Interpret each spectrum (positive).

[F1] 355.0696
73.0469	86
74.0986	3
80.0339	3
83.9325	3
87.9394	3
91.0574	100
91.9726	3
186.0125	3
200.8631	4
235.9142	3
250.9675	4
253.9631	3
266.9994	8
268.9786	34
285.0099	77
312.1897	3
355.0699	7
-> Likely siloxane background ion. (p = 0.95). RT 530 s.

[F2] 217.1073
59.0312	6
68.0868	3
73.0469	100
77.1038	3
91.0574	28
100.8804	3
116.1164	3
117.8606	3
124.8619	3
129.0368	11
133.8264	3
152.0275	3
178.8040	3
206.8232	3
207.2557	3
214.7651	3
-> Likely siloxane background ion. (p = 0.95). RT 614 s.

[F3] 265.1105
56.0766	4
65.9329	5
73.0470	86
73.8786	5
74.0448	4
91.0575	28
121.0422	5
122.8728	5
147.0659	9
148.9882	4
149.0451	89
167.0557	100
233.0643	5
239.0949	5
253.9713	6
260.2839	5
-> Likely siloxane background ion. (p = 0.95). RT 677 s.

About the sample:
Organism or sample type: Homo sapiens
Instrument: Q Exactive-GC Orbitrap-MS/MS
Preparation in this study: Plasma reference material analysed by GC-Orbitrap-MS (Q Exactive GC) with EI, PCI and NCI modes.
Material: pooled plasma (NIST SRM 1950)
Data set: HRGC-EI-MS HRGC-PCI-MS HRGC-NCI-MS oF NIST SRM 1950 Human Plasma
